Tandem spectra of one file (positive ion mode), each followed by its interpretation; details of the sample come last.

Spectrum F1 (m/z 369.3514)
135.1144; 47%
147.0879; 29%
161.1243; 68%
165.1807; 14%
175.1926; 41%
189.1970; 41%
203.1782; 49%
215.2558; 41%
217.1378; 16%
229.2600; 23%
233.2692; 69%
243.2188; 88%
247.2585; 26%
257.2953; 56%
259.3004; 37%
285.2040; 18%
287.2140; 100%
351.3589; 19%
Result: The ion is C27H45+. A better scan would help confirm this. Some main peaks are unassigned, so the spectrum may be mixed. RT 0.5 min.

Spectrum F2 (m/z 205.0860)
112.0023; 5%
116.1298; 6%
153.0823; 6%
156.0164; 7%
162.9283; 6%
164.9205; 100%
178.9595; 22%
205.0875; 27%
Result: Reads as inorganic or metal-containing ion. A better scan would help confirm this. (p = 0.78). RT 1.0 min.

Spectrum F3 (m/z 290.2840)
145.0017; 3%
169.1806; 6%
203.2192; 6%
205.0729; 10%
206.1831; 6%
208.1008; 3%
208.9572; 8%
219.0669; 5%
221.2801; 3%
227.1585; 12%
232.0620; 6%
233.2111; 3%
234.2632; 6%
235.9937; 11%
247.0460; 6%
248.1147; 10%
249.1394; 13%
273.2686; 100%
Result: Tentative composition C20H36N+. A better scan would help confirm this. Some main peaks are unassigned, so the spectrum may be mixed. RT 1.3 min.

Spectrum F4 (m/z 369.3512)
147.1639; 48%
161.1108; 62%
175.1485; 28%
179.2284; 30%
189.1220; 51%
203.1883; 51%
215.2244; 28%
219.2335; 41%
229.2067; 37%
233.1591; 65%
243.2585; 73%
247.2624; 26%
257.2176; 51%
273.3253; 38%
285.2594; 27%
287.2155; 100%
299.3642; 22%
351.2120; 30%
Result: The ion is C27H45+. A better scan would help confirm this. Some main peaks are unassigned, so the spectrum may be mixed. RT 1.6 min.

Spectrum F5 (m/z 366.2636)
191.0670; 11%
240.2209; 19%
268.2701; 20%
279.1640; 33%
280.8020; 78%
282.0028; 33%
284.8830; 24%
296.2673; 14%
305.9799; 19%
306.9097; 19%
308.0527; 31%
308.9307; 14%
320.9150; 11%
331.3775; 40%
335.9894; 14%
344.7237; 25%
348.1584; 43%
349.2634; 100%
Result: Tentative composition C21H36NO4+. A better scan would help confirm this. Some main peaks are unassigned, so the spectrum may be mixed. RT 1.7 min.

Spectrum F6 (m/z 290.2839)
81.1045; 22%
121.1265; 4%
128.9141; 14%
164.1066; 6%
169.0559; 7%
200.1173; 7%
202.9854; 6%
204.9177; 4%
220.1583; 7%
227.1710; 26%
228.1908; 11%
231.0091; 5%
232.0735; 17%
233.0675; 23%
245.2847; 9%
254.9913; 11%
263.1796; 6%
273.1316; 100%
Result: Tentative composition C20H36N+. Some main peaks are unassigned, so the spectrum may be mixed. RT 1.9 min.

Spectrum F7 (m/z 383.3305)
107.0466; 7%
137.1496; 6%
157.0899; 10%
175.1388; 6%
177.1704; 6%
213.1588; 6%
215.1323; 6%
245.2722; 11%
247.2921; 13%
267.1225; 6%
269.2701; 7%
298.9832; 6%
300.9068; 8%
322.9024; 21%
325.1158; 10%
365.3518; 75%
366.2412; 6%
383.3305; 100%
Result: Tentative composition C27H43O+. A better scan would help confirm this. Some main peaks are unassigned, so the spectrum may be mixed. RT 2.0 min.

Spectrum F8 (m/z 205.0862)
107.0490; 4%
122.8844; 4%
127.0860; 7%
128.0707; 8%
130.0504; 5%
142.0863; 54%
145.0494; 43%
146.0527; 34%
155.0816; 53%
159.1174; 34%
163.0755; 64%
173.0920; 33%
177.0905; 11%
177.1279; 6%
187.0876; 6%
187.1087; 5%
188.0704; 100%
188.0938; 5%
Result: The ion is C12H13O3+. A better scan would help confirm this. RT 2.3 min.

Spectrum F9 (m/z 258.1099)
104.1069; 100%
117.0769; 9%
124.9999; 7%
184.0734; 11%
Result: Ranked ion formulas (unconfirmed): C10H21KNO4+, score 0.35; C8H21NO6P+, score 0.28. Fragments with one fitting formula: 104.1069 C5H14NO+. Possible markers: 104.1069 (choline). RT 2.4 min.

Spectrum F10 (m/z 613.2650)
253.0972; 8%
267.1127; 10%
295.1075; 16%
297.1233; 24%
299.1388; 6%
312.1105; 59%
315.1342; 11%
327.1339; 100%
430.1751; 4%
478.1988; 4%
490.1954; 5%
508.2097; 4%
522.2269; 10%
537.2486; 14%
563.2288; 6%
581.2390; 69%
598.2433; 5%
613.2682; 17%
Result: C34H37N4O7+; most likely C34H36N4O7 as [M+H]+. No structure assigned. (p = 0.82). RT 2.4 min.
Assigned peaks: 253.0972 C15H13N2O2+; 267.1127 C16H15N2O2+; 295.1075 C17H15N2O3+; 297.1233 C17H17N2O3+; 299.1388 C17H19N2O3+; 312.1105 C17H16N2O4+•; 315.1342 C17H19N2O4+; 327.1339 C18H19N2O4+; 522.2269 C33H32NO5+ (CH5N3O2 lost); 537.2486 C32H33N4O4+ (C2H4O3 lost); 563.2288 C33H31N4O5+ (CH6O2 lost); 581.2390 C33H33N4O6+ (CH4O lost); 613.2682 C34H37N4O7+ (precursor)

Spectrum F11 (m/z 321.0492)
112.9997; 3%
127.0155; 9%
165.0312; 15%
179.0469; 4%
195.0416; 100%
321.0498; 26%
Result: Ranked ion formulas (unconfirmed): C8H19O9P2+, score 0.87. If right, neutral C8H18O9P2, [M+H]+. Assuming C8H19O9P2+: assigned ions: 195.0416 C6H12O5P+, 165.0312 C5H10O4P+, 127.0155 C2H8O4P+. RT 2.4 min.

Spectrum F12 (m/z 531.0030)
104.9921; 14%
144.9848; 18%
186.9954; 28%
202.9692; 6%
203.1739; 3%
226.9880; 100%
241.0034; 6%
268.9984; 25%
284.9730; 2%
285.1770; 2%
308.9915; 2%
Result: Reads as inorganic or metal-containing ion. A better scan would help confirm this. (p = 0.72). RT 2.7 min.

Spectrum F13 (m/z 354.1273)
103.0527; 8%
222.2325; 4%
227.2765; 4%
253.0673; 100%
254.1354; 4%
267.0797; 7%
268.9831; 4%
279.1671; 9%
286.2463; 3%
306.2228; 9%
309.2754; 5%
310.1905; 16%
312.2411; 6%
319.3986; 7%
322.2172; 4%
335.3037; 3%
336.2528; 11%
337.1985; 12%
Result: Tentative composition C16H21FN3O3S+. A better scan would help confirm this. (p = 0.83). RT 2.9 min.
Assigned peaks: 267.0797 C12H15N2O3S+ (C4H6FN lost)

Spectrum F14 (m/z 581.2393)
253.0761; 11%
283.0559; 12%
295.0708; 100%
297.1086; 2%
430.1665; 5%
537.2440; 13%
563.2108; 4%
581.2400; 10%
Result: Tentative composition C33H33N4O6+. A better scan would help confirm this. (p = 0.73). RT 3.0 min.
Assigned peaks: 295.0708 C16H11N2O4+; 581.2400 C33H33N4O6+ (precursor)

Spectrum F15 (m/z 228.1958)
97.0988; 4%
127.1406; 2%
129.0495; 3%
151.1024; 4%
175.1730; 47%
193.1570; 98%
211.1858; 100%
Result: The ion is C13H26NO2+. A better scan would help confirm this. Some main peaks are unassigned, so the spectrum may be mixed. RT 3.3 min.

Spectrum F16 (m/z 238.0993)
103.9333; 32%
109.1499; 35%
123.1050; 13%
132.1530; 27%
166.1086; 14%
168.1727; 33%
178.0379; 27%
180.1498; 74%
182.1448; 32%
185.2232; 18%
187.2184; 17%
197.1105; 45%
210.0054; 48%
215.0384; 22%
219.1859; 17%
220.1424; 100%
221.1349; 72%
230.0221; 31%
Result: Tentative composition C13H17ClNO+. This ion alone may not settle the call. Some main peaks are unassigned, so the spectrum may be mixed. RT 3.5 min.

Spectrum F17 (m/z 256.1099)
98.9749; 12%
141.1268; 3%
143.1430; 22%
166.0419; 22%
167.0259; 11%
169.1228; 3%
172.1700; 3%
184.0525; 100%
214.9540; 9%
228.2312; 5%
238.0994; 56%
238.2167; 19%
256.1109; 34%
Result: [M+H]+ of C13H18ClNO2; a weak lead is Radafaxine, CC1NC(C)(C)COC1(O)c1cccc(Cl)c1 or something close to it. (p = 0.62). RT 3.5 min.
Possible structures for C13H18ClNO2 [M+H]+ (probability): 0.42 Radafaxine, CC1NC(C)(C)COC1(O)c1cccc(Cl)c1; 0.37 hydroxybupropion, CC(NC(C)(C)CO)C(=O)c1cccc(Cl)c1; 0.03 2-(4-chlorophenyl)-3,5,5-trimethylmorpholin-2-ol, CC1NC(C)(C)COC1(O)c1ccc(Cl)cc1; 0.18 not listed
Assigned peaks: 166.0419 C9H9ClN+ (C4H10O2 lost); 167.0259 C9H8ClO+ (C4H11NO lost); 184.0525 C9H11ClNO+ (C4H8O lost); 238.0994 C13H17ClNO+ (H2O lost); 256.1109 C13H19ClNO2+ (precursor)

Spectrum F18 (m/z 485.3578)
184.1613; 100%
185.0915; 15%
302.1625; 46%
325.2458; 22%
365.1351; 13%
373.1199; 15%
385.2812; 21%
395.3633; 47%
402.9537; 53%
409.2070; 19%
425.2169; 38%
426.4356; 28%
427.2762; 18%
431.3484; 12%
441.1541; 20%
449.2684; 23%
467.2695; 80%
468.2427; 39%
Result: Tentative composition C26H49N2O6+. A better scan would help confirm this. Some main peaks are unassigned, so the spectrum may be mixed. RT 3.7 min.

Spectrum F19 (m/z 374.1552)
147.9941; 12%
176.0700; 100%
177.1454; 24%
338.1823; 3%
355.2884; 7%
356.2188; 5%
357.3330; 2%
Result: Ranked ion formulas (unconfirmed): C21H22F2NO3+, score 0.13. RT 3.8 min.

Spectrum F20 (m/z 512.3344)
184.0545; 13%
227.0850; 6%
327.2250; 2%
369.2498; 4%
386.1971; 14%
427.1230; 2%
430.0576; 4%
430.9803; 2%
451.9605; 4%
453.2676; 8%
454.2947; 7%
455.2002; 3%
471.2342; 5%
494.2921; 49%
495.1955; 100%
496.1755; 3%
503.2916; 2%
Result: The ion is C24H51NO8P+. A better scan would help confirm this. Some main peaks are unassigned, so the spectrum may be mixed. RT 3.9 min.

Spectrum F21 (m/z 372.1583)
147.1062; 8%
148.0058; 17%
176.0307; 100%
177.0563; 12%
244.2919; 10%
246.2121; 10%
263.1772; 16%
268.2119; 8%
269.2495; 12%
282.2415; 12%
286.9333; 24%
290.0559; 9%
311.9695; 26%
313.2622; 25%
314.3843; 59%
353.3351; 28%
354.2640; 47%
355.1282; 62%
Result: Tentative composition C19H23ClN5O+. A better scan would help confirm this. Some main peaks are unassigned, so the spectrum may be mixed. RT 3.9 min.

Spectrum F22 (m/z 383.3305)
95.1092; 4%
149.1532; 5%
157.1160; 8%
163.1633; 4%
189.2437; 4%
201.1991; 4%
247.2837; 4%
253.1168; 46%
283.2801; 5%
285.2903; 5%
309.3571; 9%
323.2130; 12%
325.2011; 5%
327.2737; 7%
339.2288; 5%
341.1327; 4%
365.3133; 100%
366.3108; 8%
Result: Tentative composition C27H43O+. A better scan would help confirm this. Some main peaks are unassigned, so the spectrum may be mixed. RT 4.0 min.

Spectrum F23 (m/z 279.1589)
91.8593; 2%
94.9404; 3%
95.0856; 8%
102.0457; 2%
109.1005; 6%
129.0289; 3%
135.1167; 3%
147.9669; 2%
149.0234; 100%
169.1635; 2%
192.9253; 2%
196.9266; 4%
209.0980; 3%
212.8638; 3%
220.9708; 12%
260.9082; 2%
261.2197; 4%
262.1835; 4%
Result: C16H23O4+; most likely C16H22O4 as [M+H]+. No structure assigned. (p = 0.93). RT 4.1 min.
Possible structures for C16H22O4 [M+H]+ (probability): 0.30 Dibutyl phthalate, CCCCOC(=O)c1ccccc1C(=O)OCCCC; 0.11 Diisobutyl phthalate, CC(C)COC(=O)c1ccccc1C(=O)OCC(C)C; 0.08 MEHP, CCCCC(CC)COC(=O)c1ccccc1C(=O)O; 0.05 Octyl hydrogen phthalate, CCCCCCCCOC(=O)c1ccccc1C(=O)O; 0.46 not listed
Assigned peaks: 95.0856 C7H11+; 109.1005 C8H13+; 149.0234 C8H5O3+

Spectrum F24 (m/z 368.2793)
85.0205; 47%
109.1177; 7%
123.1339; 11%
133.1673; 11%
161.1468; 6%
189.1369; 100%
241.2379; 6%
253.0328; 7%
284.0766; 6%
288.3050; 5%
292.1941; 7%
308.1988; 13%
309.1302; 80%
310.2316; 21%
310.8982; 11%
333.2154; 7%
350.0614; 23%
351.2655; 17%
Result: Tentative composition C21H38NO4+. Some main peaks are unassigned, so the spectrum may be mixed. RT 4.1 min.

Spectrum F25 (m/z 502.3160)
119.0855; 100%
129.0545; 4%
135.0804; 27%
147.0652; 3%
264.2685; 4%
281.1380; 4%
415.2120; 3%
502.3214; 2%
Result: Ranked ion formulas (unconfirmed): C29H44NO6+, score 0.88. Assuming C29H44NO6+: assigned ions: 281.1380 C15H21O5+, 264.2685 C18H34N+, 135.0804 C9H11O+, 119.0855 C9H11+. RT 4.1 min.

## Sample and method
Acquired on: LTQ Velos ETD
Sample: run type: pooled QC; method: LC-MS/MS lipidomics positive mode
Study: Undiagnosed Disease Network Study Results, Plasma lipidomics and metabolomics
